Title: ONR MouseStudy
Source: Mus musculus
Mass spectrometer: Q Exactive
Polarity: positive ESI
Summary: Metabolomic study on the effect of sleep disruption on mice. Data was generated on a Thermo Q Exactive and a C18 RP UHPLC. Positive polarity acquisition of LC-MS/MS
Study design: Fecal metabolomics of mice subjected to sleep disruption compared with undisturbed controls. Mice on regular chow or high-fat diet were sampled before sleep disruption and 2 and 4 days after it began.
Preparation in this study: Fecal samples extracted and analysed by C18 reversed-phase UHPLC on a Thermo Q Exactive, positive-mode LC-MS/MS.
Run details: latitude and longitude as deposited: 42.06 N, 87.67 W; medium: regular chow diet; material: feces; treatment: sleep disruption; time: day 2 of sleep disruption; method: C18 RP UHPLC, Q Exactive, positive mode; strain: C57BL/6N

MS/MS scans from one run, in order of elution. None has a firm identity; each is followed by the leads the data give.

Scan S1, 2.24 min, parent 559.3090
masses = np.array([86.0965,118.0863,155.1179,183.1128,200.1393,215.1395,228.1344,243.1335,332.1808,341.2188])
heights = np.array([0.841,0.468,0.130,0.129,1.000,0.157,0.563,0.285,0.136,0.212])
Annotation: C24H43N6O9+; most likely C24H42N6O9 as [M+H]+. No structure assigned. Confidence 0.89.
Peak assignments: 86.0965 C5H12N+ | 118.0863 C5H12NO2+ | 155.1179 C8H15N2O+ | 183.1128 C9H15N2O2+ | 200.1393 C9H18N3O2+ | 215.1395 C10H19N2O3+ | 228.1344 C10H18N3O3+ | 243.1335 C11H19N2O4+ | 332.1808 C14H26N3O6+

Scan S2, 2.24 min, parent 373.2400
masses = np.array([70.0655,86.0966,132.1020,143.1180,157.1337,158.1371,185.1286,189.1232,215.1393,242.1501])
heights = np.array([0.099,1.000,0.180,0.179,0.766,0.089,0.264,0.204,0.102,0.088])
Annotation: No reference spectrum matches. Formula: undetermined. Fragments with one fitting formula: 86.0966 C5H12N+, 70.0655 C4H8N+.

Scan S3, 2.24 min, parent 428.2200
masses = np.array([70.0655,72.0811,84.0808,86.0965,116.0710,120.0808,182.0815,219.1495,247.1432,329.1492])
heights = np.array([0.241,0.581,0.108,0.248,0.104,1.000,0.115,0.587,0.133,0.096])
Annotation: Tentatively Val-Phe-Tyr, CC(C)C(N)C(=O)NC(Cc1ccccc1)C(=O)NC(Cc1ccc(O)cc1)C(=O)O or a related isomer (C23H29N3O5, [M+H]+). Likely class: Polypeptides. Confidence 0.64.
Peak assignments: 70.0655 C4H8N+ | 72.0811 C4H10N+ | 84.0808 C5H10N+ | 86.0965 C5H12N+ | 116.0710 C5H10NO2+ | 120.0808 C8H10N+ | 182.0815 C9H12NO3+ | 219.1495 C13H19N2O+ | 247.1432 C14H19N2O2+ (loss of C9H11NO3) | 329.1492 C18H21N2O4+ (loss of C5H9NO)
Candidates for C23H29N3O5 [M+H]+, with the chance of each: Val-Phe-Tyr, CC(C)C(N)C(=O)NC(Cc1ccccc1)C(=O)NC(Cc1ccc(O)cc1)C(=O)O 0.64 | Phe-Val-Tyr, CC(C)C(NC(=O)C(N)Cc1ccccc1)C(=O)NC(Cc1ccc(O)cc1)C(=O)O 0.09 | none of these 0.27

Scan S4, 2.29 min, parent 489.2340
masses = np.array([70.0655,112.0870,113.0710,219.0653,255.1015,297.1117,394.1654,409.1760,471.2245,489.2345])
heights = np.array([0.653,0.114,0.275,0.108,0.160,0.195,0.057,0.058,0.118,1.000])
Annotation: C24H33N4O7+; most likely C24H32N4O7 as [M+H]+. No structure assigned. A better scan would help confirm this. Confidence 0.71.
Peak assignments: 70.0655 C4H8N+ | 112.0870 C5H10N3+ | 113.0710 C5H9N2O+ | 255.1015 C16H15O3+ | 297.1117 C18H17O4+ (loss of C6H16N4O3) | 394.1654 C23H24NO5+ (loss of CH9N3O2) | 409.1760 C23H25N2O5+ (loss of CH8N2O2) | 471.2245 C24H31N4O6+ (loss of H2O) | 489.2345 C24H33N4O7+ (precursor)

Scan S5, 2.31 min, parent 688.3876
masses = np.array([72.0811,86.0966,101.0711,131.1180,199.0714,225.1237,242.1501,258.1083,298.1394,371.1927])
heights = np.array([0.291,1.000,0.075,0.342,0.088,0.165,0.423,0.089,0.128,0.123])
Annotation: C30H54N7O11+; most likely C30H53N7O11 as [M+H]+. No structure assigned. Likely class: Carboxylic acids and derivatives. Confidence 0.76.
Peak assignments: 72.0811 C4H10N+ | 86.0966 C5H12N+ | 101.0711 C4H9N2O+ | 131.1180 C6H15N2O+ | 225.1237 C11H17N2O3+ | 242.1501 C11H20N3O3+

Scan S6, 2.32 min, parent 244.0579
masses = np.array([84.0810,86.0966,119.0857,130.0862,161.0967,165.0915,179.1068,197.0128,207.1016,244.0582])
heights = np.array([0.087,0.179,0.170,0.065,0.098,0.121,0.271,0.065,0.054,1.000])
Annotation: The ion is C11H11NNaO4+. Another ion of the same compound would help confirm this.

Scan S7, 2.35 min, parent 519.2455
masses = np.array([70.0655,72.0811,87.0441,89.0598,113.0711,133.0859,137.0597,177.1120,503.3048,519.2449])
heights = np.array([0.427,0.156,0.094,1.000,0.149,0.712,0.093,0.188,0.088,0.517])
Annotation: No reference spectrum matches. Ranked ion formulas (unconfirmed): C25H35N4O8+, score 0.14. Fragments with one fitting formula: 113.0711 C5H9N2O+, 89.0598 C4H9O2+, 87.0441 C4H7O2+, 72.0811 C4H10N+, 70.0655 C4H8N+.

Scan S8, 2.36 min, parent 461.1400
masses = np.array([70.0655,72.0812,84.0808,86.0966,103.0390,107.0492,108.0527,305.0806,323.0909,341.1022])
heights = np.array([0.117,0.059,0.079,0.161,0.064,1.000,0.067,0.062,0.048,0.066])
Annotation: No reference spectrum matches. Formula: undetermined. Fragments with one fitting formula: 103.0390 C4H7O3+, 86.0966 C5H12N+, 84.0808 C5H10N+, 72.0812 C4H10N+, 70.0655 C4H8N+.

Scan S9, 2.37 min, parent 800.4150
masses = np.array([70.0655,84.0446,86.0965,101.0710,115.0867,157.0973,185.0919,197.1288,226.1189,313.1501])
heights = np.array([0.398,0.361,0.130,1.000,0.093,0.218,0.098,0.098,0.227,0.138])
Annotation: C34H58N9O13+; most likely C34H57N9O13 as [M+H]+. No structure assigned. Confidence 0.77.
Peak assignments: 70.0655 C4H8N+ | 84.0446 C4H6NO+ | 86.0965 C5H12N+ | 101.0710 C4H9N2O+ | 115.0867 C5H11N2O+ | 157.0973 C7H13N2O2+ | 185.0919 C8H13N2O3+ | 197.1288 C10H17N2O2+ | 226.1189 C10H16N3O3+

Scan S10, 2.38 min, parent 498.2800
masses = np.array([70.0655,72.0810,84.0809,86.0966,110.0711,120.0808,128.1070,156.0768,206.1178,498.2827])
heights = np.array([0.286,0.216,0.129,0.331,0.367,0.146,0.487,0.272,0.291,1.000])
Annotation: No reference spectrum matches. Ranked ion formulas (unconfirmed): C24H40N3O8+, score 0.36; C28H40N3O3S+, score 0.11. Fragments with one fitting formula: 120.0808 C8H10N+, 86.0966 C5H12N+, 84.0809 C5H10N+, 72.0810 C4H10N+, 70.0655 C4H8N+.

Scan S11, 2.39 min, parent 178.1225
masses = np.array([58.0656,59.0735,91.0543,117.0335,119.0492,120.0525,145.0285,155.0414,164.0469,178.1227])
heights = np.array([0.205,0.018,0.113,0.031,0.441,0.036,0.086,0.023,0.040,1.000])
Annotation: C11H16NO+; most likely C11H16NO as [M]+. No structure assigned. A better scan would help confirm this. Confidence 0.77.
Peak assignments: 58.0656 C3H8N+ (loss of C8H8O) | 91.0543 C7H7+ (loss of C4H9NO) | 119.0492 C8H7O+ (loss of C3H9N) | 178.1227 C11H16NO+ (precursor)
Candidates for C11H16NO [M]+, with the chance of each: (3-formylphenyl)methyl-trimethylazanium, C[N+](C)(C)Cc1cccc(C=O)c1 0.23 | trimethyl(phenacyl)azanium, C[N+](C)(C)CC(=O)c1ccccc1 0.13 | (2-formylphenyl)methyl-trimethylazanium, C[N+](C)(C)Cc1ccccc1C=O 0.08 | (4-formylphenyl)methyl-trimethylazanium, C[N+](C)(C)Cc1ccc(C=O)cc1 0.03 | none of these 0.53

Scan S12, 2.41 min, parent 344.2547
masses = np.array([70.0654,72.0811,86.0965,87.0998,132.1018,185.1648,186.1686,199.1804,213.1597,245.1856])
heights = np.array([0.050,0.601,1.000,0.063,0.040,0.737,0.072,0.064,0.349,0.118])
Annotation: Tentatively Val-Leu-Ile, CCC(C)C(NC(=O)C(CC(C)C)NC(=O)C(N)C(C)C)C(=O)O or a related isomer (C17H33N3O4, [M+H]+). Likely class: Polypeptides. Confidence 0.52.
Peak assignments: 70.0654 C4H8N+ | 72.0811 C4H10N+ | 86.0965 C5H12N+ | 185.1648 C10H21N2O+ (loss of C7H13NO3) | 199.1804 C11H23N2O+ (loss of C6H11NO3) | 213.1597 C11H21N2O2+ (loss of C6H13NO2) | 245.1856 C12H25N2O3+ (loss of C5H9NO)
Candidates for C17H33N3O4 [M+H]+, with the chance of each: Val-Ile-Ile, CCC(C)C(NC(=O)C(NC(=O)C(N)C(C)C)C(C)CC)C(=O)O 0.06 | Val-Ile-Leu, CCC(C)C(NC(=O)C(N)C(C)C)C(=O)NC(CC(C)C)C(=O)O 0.04 | Val-Leu-Ile, CCC(C)C(NC(=O)C(CC(C)C)NC(=O)C(N)C(C)C)C(=O)O 0.03 | none of these 0.87

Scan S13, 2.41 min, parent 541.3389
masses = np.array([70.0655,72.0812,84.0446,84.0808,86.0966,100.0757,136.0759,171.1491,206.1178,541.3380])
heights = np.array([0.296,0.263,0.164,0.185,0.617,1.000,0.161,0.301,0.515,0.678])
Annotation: Best ion formula, uncertain: C30H45N4O5+. Confidence 0.68.
Peak assignments: 70.0655 C4H8N+ | 72.0812 C4H10N+ | 84.0446 C4H6NO+ | 84.0808 C5H10N+ | 86.0966 C5H12N+ | 100.0757 C5H10NO+ | 136.0759 C8H10NO+ | 171.1491 C9H19N2O+ | 206.1178 C12H16NO2+ | 541.3380 C30H45N4O5+ (precursor)
Candidates for C30H44N4O5 [M+H]+, with the chance of each: CC(=O)NCCCNCCCCN(CCCNC(=O)CCc1ccc(O)cc1)C(=O)CCc1ccc(O)cc1 (in silico) 0.11 | none of these 0.89

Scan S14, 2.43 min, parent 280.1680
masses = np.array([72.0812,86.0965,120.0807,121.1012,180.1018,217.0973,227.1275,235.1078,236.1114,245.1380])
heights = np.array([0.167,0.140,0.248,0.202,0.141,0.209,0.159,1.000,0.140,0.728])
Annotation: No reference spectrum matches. Formula: undetermined. Fragments with one fitting formula: 121.1012 C9H13+, 120.0807 C8H10N+, 86.0965 C5H12N+, 72.0812 C4H10N+.

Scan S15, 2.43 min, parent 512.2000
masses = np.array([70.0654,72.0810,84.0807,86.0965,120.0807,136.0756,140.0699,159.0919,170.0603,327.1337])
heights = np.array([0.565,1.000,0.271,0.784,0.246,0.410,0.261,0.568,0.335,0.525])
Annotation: Best ion formula, uncertain: C26H30N3O8+. A better scan would help confirm this. Confidence 0.73.
Peak assignments: 70.0654 C4H8N+ | 72.0810 C4H10N+ | 84.0807 C5H10N+ | 86.0965 C5H12N+ | 120.0807 C8H10N+ | 136.0756 C8H10NO+ | 140.0699 C7H10NO2+ | 159.0919 C10H11N2+ | 170.0603 C11H8NO+ | 327.1337 C18H19N2O4+ (loss of C8H11NO4)
